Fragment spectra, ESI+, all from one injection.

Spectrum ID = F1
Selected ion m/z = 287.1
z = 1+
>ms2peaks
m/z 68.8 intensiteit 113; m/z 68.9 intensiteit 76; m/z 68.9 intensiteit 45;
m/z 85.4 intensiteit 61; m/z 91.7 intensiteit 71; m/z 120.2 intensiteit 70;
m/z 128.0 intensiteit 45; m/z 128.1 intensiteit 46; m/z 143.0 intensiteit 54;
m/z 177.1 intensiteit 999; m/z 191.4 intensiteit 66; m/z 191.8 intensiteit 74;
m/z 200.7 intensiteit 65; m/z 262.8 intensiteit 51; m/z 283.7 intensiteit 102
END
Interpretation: Ion formula probably C9H21O6P2+. This scan alone may not settle the call. RT 6 s.
Candidates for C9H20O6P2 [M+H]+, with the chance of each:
  CCC1(COP(C)(=O)OC)COP(C)(=O)OC1, p=24%
  other, p=76%

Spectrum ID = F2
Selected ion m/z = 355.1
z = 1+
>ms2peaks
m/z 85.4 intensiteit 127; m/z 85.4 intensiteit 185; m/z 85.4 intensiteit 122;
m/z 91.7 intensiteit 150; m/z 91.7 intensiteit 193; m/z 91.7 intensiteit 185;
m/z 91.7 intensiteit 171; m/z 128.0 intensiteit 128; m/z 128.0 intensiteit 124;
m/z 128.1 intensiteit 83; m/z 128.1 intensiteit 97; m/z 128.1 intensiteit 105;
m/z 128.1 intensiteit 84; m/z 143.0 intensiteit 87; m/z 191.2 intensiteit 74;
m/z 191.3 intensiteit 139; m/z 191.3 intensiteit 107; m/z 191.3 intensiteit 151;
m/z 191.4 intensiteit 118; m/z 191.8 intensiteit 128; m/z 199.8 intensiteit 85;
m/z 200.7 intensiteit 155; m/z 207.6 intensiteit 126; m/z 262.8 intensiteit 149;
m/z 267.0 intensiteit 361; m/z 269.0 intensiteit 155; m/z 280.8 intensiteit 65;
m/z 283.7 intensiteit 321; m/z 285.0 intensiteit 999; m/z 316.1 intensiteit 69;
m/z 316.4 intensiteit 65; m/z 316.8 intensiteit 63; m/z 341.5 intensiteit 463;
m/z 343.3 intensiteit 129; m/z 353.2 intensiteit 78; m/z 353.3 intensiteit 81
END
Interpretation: Likely siloxane background ion. This scan alone may not settle the call. RT 15 s.

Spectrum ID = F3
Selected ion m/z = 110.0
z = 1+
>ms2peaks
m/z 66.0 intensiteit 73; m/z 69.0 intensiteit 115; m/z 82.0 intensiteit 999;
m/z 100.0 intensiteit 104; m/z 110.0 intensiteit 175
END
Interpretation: Likely magnesium adduct ion: MgC3H4NO2+. This scan alone may not settle the call. RT 50 s.

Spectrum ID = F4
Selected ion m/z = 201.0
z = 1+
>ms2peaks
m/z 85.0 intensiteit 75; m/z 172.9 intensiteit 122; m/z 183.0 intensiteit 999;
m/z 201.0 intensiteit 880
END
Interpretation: Likely inorganic or metal-containing ion. This scan alone may not settle the call. RT 51 s.

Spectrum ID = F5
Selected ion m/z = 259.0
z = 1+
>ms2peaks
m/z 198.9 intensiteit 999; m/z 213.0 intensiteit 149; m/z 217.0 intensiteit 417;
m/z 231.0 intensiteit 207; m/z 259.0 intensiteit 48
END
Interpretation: Likely inorganic or metal-containing ion. This scan alone may not settle the call. RT 52 s.

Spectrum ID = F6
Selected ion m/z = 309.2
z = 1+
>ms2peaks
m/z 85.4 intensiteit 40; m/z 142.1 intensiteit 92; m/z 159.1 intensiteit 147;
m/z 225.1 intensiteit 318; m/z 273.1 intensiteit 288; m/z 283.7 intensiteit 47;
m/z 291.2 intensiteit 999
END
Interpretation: Likely formula C12H24N2O7 ([M+H]+, ion C12H25N2O7+). This scan alone may not settle the call. RT 53 s.
Candidates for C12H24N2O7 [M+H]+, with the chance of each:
  fructosyl-lysine, NC(CCCCNCC(=O)C(O)C(O)C(O)CO)C(=O)O, p=12%
  other, p=88%

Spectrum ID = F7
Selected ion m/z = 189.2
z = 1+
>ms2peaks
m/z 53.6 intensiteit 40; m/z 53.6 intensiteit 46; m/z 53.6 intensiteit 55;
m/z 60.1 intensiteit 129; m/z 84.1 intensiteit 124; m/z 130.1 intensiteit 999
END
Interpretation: The ion is C9H21N2O2+. Likely class: Carboxylic acids and derivatives. This scan alone may not settle the call. RT 54 s.
Candidates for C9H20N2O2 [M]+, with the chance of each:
  Nepsilon,nepsilon,nepsilon-trimethyllysine, C[N+](C)(C)CCCCC(N)C(=O)[O-], p=39%
  other, p=61%

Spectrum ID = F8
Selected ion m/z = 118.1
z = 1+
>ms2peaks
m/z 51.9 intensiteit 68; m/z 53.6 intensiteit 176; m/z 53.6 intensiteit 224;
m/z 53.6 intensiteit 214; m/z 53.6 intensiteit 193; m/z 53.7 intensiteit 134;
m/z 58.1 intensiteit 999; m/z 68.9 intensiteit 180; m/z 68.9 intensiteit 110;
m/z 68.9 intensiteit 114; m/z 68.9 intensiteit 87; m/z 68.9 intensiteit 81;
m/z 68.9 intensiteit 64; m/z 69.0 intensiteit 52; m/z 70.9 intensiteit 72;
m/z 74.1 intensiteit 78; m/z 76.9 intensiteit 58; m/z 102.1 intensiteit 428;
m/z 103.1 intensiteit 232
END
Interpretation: The ion is C5H12NO2+. This scan alone may not settle the call. RT 60 s.

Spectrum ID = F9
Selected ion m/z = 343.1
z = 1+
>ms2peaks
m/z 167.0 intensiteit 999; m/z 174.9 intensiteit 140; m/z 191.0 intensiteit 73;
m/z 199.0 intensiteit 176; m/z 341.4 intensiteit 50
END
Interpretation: Likely formula C12H16O10 ([M+Na]+, ion C12H16NaO10+). This scan alone may not settle the call. RT 63 s.

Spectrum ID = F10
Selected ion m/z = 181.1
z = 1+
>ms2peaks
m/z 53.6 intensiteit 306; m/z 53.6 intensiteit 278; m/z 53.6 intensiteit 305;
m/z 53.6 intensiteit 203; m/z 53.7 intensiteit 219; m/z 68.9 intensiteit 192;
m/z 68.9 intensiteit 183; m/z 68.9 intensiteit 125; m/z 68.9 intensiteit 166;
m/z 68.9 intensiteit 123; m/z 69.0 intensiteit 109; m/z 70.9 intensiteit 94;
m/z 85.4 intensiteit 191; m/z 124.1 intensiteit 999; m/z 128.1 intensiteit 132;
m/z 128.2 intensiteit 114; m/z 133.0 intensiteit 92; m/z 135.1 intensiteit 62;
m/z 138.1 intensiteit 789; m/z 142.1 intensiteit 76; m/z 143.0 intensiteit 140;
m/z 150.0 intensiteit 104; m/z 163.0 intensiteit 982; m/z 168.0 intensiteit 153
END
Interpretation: The ion is C7H9N4O2+. This scan alone may not settle the call. RT 68 s.

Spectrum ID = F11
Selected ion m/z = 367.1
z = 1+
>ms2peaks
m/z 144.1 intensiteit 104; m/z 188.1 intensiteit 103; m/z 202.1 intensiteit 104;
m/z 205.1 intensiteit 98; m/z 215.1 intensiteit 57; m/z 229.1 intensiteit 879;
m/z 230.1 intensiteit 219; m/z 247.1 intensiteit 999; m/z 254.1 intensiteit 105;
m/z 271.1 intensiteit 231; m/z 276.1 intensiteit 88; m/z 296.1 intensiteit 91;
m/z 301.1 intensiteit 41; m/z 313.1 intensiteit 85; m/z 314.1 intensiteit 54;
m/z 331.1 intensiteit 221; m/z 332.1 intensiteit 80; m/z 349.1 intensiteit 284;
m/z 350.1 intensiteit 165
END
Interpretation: Likely Tryptophan 2-C-mannoside, NC(Cc1c(C2OC(CO)C(O)C(O)C2O)[nH]c2ccccc12)C(=O)O (C17H22N2O7, [M+H]+). This scan alone may not settle the call. RT 114 s.
Candidates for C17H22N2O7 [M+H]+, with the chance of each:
  Tryptophan 2-C-mannoside, NC(Cc1c(C2OC(CO)C(O)C(O)C2O)[nH]c2ccccc12)C(=O)O, p=73%
  other, p=27%

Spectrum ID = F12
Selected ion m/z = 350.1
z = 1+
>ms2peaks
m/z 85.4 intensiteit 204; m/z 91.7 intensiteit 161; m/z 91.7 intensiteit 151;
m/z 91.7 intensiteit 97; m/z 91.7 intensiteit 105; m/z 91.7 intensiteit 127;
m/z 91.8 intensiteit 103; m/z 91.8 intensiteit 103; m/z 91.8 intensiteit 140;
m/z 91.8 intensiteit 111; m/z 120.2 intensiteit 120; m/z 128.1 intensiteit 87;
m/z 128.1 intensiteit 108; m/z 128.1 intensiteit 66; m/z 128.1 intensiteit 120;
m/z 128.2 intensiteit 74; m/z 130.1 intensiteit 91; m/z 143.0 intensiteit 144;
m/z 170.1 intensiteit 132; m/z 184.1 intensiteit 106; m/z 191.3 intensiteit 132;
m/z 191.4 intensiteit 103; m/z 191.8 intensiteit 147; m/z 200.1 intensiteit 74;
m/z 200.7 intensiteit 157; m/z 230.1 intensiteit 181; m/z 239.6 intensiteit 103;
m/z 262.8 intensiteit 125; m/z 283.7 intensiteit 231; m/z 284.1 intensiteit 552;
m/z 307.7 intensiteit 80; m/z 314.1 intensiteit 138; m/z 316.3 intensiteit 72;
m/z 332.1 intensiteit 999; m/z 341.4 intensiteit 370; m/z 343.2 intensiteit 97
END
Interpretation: Ion formula probably C17H20NO7+. This scan alone may not settle the call. RT 117 s.

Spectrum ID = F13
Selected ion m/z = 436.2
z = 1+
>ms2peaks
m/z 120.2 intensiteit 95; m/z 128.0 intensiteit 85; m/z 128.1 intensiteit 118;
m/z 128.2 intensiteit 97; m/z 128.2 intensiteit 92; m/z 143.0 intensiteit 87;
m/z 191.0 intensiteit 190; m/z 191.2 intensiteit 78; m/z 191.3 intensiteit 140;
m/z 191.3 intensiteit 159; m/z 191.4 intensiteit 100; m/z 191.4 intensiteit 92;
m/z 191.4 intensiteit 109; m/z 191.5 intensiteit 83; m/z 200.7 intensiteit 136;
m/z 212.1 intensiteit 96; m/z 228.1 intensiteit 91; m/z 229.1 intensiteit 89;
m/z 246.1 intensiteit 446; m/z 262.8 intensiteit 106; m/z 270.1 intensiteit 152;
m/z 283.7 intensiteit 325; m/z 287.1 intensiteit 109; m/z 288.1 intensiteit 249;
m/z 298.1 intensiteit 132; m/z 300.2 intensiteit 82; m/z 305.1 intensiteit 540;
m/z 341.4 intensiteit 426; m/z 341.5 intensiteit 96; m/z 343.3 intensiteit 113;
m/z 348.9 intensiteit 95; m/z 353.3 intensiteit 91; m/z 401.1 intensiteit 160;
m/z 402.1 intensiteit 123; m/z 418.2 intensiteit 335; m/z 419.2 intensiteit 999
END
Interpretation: Likely formula C16H29N5O7S ([M+H]+, ion C16H30N5O7S+). Likely class: Polypeptides. This scan alone may not settle the call. RT 118 s.

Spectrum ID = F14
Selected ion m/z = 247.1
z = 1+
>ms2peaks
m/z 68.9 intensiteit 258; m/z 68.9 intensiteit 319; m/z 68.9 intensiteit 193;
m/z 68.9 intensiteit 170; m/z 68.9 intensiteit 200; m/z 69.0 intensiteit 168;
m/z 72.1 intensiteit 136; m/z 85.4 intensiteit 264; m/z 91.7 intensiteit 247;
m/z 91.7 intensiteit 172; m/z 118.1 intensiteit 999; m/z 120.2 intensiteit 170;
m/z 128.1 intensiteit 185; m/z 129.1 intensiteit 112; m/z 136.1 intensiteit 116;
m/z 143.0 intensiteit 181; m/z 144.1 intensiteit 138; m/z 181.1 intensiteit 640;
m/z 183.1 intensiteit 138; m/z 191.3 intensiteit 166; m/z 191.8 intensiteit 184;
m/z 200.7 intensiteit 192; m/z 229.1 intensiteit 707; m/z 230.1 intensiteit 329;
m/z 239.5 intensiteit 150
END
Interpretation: The ion is C10H19N2O5+. This scan alone may not settle the call. RT 121 s.

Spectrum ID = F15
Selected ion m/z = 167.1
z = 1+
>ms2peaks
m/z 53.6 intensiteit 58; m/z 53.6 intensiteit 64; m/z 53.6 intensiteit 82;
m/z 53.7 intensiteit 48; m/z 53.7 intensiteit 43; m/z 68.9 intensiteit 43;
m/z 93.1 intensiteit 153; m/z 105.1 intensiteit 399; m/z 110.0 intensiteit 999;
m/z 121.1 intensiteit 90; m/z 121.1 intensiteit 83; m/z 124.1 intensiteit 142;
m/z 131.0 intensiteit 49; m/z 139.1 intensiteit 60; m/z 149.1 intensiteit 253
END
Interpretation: Likely formula C6H6N4O2 ([M+H]+, ion C6H7N4O2+). This scan alone may not settle the call. RT 123 s.
Candidates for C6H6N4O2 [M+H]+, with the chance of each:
  1-Methylxanthine, Cn1c(=O)[nH]c2nc[nH]c2c1=O, p=23%
  3-Methylxanthine, Cn1c(=O)[nH]c(=O)c2[nH]cnc21, p=18%
  2-methoxy-1,7-dihydropurin-6-one, COc1nc2nc[nH]c2c(=O)[nH]1, p=6%
  other, p=53%

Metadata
Species: Homo sapiens
Mass spectrometer: LTQ Orbitrap
Run details: treatment: bilberry (Vaccinium myrtillus) supplement; material: urine; time: 360 min; method: positive ionization, DDA, LTQ Orbitrap
Dataset: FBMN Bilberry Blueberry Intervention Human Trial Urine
